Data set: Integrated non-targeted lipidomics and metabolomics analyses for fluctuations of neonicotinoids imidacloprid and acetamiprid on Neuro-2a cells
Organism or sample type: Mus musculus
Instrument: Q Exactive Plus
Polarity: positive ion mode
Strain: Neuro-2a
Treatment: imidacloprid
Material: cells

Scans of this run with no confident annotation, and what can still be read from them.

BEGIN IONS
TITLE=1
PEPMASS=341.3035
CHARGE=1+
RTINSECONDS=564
57.0341 12 C3H5O+
57.0704 53 C4H9+
67.0547 12 C5H7+
69.0703 21 C5H9+
70.0737 7
71.0859 69 C5H11+
72.0892 6
73.0472 9
80.9481 28
81.0701 32 C6H9+
82.9452 8
83.0857 37 C6H11+
84.0891 10
85.1013 47 C6H13+
89.0599 10
90.9766 16
91.0575 100
95.0856 43 C7H11+
96.0889 10
97.1012 36 C7H13+
98.1050 18
105.0732 7
109.1009 26 C8H13+
110.1041 6
111.1165 16 C8H15+
114.0730 13
114.0914 6
121.1006 8
123.1164 16
135.1163 7 C10H15+
136.1198 6
149.0179 11
150.1351 6
305.3108 7
324.9847 7
341.3035 37 precursor
END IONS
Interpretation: Composition C21H41O3+; not identified further.

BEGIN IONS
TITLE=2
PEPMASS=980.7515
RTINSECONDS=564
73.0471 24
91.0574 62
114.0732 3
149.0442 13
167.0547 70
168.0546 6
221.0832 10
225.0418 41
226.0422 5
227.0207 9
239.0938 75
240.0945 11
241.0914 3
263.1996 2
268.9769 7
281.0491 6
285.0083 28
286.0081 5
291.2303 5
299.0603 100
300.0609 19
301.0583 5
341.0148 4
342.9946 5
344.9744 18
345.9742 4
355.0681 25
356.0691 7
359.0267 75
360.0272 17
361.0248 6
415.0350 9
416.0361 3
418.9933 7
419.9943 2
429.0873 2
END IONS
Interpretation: Likely siloxane background ion.

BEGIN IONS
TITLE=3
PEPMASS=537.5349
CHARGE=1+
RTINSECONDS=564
57.0704 3
71.0860 4 C5H11+
85.1014 3
95.0855 2
281.2941 21 C18H37N2+
282.2777 100 C18H36NO+
283.2813 14
299.0607 4
299.3045 11 C18H39N2O+
END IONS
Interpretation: Tentatively N-[2-(hexadecanoylamino)ethyl]hexadecanamide, CCCCCCCCCCCCCCCC(=O)NCCNC(=O)CCCCCCCCCCCCCCC or a related isomer (C34H68N2O2, [M+H]+). Class: Fatty Acyls.
Candidates for C34H68N2O2 [M+H]+, with the chance of each: 0.67 N-[2-(hexadecanoylamino)ethyl]hexadecanamide, CCCCCCCCCCCCCCCC(=O)NCCNC(=O)CCCCCCCCCCCCCCC | 0.33 other

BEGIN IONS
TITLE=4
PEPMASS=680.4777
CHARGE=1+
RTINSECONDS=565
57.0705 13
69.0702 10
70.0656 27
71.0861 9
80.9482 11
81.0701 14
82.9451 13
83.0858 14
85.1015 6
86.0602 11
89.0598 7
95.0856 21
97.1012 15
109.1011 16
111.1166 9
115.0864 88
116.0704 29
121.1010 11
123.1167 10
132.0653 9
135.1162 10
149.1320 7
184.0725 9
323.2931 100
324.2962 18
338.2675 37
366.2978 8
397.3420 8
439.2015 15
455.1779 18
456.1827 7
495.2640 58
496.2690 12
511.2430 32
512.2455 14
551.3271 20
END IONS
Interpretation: Best ion formula, uncertain: C42H67NO4P+. Another ion of the same compound would help confirm this.

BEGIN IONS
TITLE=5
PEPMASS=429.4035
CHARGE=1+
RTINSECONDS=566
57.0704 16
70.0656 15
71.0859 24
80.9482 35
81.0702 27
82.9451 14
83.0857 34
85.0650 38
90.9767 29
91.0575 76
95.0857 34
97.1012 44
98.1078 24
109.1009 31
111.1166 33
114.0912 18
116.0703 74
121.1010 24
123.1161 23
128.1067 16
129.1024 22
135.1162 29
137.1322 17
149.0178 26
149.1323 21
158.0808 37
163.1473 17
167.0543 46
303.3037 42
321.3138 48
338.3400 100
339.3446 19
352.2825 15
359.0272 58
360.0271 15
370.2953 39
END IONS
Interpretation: Precursor loses C3H9NO2 to 338.3400. Low-mass fragments fit 163.1473 C12H19+, 149.1323 C11H17+, 137.1322 C10H17+, 135.1162 C10H15+, 129.1024 C6H13N2O+, 116.0703 C5H10NO2+, 111.1166 C8H15+, 109.1009 C8H13+, 97.1012 C7H13+, 95.0857 C7H11+, 85.0650 C5H9O+, 83.0857 C6H11+, 81.0702 C6H9+, 71.0859 C5H11+, 70.0656 C4H8N+, 57.0704 C4H9+. No confident formula. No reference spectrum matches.

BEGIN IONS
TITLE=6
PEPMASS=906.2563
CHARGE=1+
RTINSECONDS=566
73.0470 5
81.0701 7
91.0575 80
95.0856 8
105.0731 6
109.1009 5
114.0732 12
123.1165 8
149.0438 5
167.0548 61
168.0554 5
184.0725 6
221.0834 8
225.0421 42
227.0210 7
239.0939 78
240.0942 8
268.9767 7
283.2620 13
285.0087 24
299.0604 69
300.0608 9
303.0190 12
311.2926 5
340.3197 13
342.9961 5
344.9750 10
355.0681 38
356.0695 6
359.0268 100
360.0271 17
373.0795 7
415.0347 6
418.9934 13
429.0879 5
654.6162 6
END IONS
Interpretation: Likely siloxane background ion.

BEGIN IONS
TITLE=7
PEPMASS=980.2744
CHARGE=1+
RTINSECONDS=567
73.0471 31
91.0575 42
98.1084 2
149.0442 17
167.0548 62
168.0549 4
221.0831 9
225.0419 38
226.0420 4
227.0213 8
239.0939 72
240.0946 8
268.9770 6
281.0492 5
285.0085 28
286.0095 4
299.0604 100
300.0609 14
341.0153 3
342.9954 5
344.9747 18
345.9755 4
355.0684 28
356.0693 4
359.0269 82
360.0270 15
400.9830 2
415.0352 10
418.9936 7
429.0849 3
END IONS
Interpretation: Likely siloxane background ion.

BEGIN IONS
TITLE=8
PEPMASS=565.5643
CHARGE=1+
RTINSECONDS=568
89.0598 5
95.0856 2
133.0855 3
281.2939 23 C18H37N2+
282.2777 100 C18H36NO+
283.2813 13
299.3045 11 C18H39N2O+
309.3250 21 C20H41N2+
310.3087 96 C20H40NO+
311.3124 15
327.3353 9 C20H43N2O+
END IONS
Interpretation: [M+H]+ of C36H72N2O2; probably N-[2-(hexadecanoylamino)ethyl]octadecanamide, CCCCCCCCCCCCCCCCCC(=O)NCCNC(=O)CCCCCCCCCCCCCCC or a near isomer.
Candidates for C36H72N2O2 [M+H]+, with the chance of each: 0.73 N-[2-(hexadecanoylamino)ethyl]octadecanamide, CCCCCCCCCCCCCCCCCC(=O)NCCNC(=O)CCCCCCCCCCCCCCC | 0.27 other

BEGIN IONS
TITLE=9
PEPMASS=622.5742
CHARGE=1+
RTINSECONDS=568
57.0704 3
60.0449 12
67.0547 2
69.0703 5 C5H9+
71.0859 3
81.0701 5 C6H9+
83.0858 7 C6H11+
85.1013 2
95.0856 8 C7H11+
97.1012 8 C7H13+
109.1010 5 C8H13+
111.1166 4 C8H15+
115.0865 3
121.1009 6
123.1165 3
135.1164 5 C10H15+
149.1319 3
252.2679 3
264.2676 22 C18H34N+
265.2468 2
265.2718 2
282.2783 7 C18H36NO+
300.2885 6 C18H38NO2+
323.2931 100 C21H39O2+
324.2965 16
END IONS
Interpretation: Best ion formula, uncertain: C39H76NO4+.

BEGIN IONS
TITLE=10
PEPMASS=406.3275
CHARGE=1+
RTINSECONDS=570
80.9482 3
98.1081 4
360.3221 100 C22H43NNaO+ (loss of CH2O2)
361.3252 16
406.3277 21 precursor
END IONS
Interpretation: Best ion formula, uncertain: C23H45NNaO3+. Another ion of the same compound would help confirm this.

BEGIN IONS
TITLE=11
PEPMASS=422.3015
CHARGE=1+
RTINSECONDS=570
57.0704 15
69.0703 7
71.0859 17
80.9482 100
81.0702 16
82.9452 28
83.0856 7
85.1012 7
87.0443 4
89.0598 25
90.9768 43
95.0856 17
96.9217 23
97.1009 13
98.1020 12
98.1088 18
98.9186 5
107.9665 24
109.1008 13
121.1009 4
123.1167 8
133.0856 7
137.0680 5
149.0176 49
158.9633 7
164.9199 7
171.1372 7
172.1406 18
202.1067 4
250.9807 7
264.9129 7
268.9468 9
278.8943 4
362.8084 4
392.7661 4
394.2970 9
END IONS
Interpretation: Low-mass fragments fit 109.1008 C8H13+, 97.1009 C7H13+, 95.0856 C7H11+, 89.0598 C4H9O2+, 85.1012 C6H13+, 83.0856 C6H11+, 81.0702 C6H9+, 71.0859 C5H11+, 69.0703 C5H9+, 57.0704 C4H9+. No confident formula. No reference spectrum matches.

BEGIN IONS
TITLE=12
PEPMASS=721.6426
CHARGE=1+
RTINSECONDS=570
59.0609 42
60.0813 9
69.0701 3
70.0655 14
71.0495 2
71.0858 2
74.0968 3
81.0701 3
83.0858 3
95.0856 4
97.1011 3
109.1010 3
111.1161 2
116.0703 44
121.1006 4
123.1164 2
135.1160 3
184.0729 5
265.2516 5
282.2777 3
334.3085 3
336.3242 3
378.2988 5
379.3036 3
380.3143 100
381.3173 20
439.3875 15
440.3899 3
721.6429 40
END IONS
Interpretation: Low-mass fragments fit 116.0703 C5H10NO2+, 70.0655 C4H8N+, 60.0813 C3H10N+, 59.0609 C2H7N2+. Tentative formulas, best first: C44H85N2O5+, score 0.31. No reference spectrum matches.

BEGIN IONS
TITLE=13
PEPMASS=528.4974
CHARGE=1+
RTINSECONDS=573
57.0705 78 C4H9+
71.0860 100 C5H11+
80.9482 47
81.0701 21 C6H9+
82.9451 15
83.0857 18 C6H11+
85.1014 92 C6H13+
89.0599 36
90.9767 28
95.0857 36 C7H11+
96.9218 13
97.1012 22 C7H13+
99.1168 13 C7H15+
101.0598 29 C5H9O2+
105.0698 18 C8H9+
107.9667 20
109.1013 28 C8H13+
111.0440 25 C6H7O2+
111.1165 10 C8H15+
116.0702 12
121.1005 7
123.1166 24
129.0542 64 C6H9O3+
133.0856 21
147.0646 56 C6H11O4+
149.0179 30
164.9192 7
183.1740 12 C12H23O+
197.1896 6 C13H25O+
202.1066 12
219.1737 29 C15H23O+
235.1685 58 C15H23O2+
266.2830 13 C18H36N+
283.2622 23 C18H35O2+
366.2977 18
385.1773 13
END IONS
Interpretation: Best ion formula, uncertain: C32H66NO4+. Another ion of the same compound would help confirm this.

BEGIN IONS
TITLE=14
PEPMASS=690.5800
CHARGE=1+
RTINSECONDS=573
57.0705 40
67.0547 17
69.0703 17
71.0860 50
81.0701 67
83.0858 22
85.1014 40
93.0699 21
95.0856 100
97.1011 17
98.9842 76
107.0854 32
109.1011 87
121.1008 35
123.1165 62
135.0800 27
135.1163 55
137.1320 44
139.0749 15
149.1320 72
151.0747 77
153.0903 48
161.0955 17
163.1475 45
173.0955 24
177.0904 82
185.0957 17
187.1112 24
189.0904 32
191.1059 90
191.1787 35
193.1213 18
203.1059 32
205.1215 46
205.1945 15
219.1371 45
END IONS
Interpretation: Tentative formulas, best first: C46H76NO3+, score 0.64. Top candidate: [M+NH4]+ of C46H72O3. Under C46H76NO3+: main product ions: 219.1371 C14H19O2+, 205.1945 C15H25+, 205.1215 C13H17O2+, 203.1059 C13H15O2+, 193.1213 C12H17O2+, 191.1787 C14H23+, 191.1059 C12H15O2+, 189.0904 C12H13O2+, 187.1112 C13H15O+, 185.0957 C13H13O+, 177.0904 C11H13O2+, 173.0955 C12H13O+, 163.1475 C12H19+, 161.0955 C11H13O+, 153.0903 C9H13O2+, 151.0747 C9H11O2+, 149.1320 C11H17+, 139.0749 C8H11O2+, 137.1320 C10H17+, 135.1163 C10H15+, 135.0800 C9H11O+, 109.1011 C8H13+, 107.0854 C8H11+, 97.1011 C7H13+, 95.0856 C7H11+, 93.0699 C7H9+, 85.1014 C6H13+, 83.0858 C6H11+, 81.0701 C6H9+, 71.0860 C5H11+, 69.0703 C5H9+, 67.0547 C5H7+, 57.0705 C4H9+. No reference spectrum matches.

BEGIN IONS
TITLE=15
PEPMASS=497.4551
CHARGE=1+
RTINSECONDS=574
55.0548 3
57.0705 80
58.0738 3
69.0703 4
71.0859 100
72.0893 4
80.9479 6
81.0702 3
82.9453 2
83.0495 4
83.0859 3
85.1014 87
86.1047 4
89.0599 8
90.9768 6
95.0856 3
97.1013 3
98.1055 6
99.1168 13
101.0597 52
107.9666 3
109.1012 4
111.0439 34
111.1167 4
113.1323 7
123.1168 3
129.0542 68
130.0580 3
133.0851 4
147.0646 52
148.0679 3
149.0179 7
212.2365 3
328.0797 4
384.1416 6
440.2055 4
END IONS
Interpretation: Tentative formulas, best first: C31H61O4+, score 0.89. Top candidate: [M+H]+ of C31H60O4. Under C31H61O4+: peaks explained: 147.0646 C6H11O4+, 129.0542 C6H9O3+, 113.1323 C8H17+, 111.0439 C6H7O2+, 101.0597 C5H9O2+, 99.1168 C7H15+, 85.1014 C6H13+, 71.0859 C5H11+, 57.0705 C4H9+. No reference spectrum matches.

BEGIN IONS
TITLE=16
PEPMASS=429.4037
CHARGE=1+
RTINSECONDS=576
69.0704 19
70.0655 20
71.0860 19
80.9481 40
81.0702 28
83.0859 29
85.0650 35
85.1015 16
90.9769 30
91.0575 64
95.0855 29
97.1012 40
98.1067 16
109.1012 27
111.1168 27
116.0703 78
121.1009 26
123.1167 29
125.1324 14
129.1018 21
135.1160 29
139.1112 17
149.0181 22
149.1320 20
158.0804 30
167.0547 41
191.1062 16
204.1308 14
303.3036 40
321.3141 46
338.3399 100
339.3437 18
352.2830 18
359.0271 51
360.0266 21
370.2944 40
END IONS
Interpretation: Low-mass fragments fit 149.1320 C11H17+, 135.1160 C10H15+, 125.1324 C9H17+, 116.0703 C5H10NO2+, 111.1168 C8H15+, 109.1012 C8H13+, 97.1012 C7H13+, 95.0855 C7H11+, 85.1015 C6H13+, 85.0650 C5H9O+, 83.0859 C6H11+, 81.0702 C6H9+, 71.0860 C5H11+, 70.0655 C4H8N+, 69.0704 C5H9+. No confident formula. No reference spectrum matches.
